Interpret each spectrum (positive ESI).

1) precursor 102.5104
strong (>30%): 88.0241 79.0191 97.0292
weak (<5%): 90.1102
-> Not annotated. RT = 304 s

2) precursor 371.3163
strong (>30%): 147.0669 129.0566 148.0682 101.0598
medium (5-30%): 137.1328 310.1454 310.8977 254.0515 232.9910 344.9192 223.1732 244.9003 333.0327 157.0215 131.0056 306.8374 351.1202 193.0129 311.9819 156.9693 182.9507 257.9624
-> Tentative composition C22H43O4+. Some main peaks are unassigned, so the spectrum may be mixed. RT = 303 s

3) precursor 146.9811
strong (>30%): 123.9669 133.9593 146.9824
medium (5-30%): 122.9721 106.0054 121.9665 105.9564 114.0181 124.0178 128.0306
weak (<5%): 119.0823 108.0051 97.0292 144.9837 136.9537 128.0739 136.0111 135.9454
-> Reads as inorganic or metal-containing ion. (p = 0.80). RT = 296 s

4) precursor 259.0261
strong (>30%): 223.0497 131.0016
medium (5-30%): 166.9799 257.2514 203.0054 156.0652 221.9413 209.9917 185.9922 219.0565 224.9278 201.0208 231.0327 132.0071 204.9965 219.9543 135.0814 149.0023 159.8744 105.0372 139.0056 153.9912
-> Neutral losses: CO to 231.0327, HCl to 223.0497, 3 H2O to 204.9965. RT = 310 s

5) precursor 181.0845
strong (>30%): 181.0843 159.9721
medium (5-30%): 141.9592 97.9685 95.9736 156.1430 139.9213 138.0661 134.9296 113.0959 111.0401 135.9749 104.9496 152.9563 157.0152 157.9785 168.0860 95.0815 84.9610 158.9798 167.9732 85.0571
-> No annotation. RT = 284 s

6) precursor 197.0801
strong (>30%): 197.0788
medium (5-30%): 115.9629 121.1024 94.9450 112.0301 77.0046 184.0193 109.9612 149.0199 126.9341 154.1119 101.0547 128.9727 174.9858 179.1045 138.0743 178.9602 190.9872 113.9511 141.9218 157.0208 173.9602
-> Unassigned. RT = 289 s

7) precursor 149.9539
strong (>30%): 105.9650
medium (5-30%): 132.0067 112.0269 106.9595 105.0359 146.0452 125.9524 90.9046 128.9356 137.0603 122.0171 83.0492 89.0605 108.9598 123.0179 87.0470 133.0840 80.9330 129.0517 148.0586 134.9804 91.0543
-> Neutral losses: CO2 to 105.9650. RT = 291 s

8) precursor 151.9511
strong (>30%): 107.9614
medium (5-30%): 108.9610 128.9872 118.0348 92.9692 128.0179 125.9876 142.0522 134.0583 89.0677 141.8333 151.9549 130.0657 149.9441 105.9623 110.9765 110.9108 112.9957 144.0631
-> Reads as inorganic or metal-containing ion. (p = 0.65). RT = 274 s

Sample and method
Mass spectrometer: maXis 4G
Sample: run type: blank
Study: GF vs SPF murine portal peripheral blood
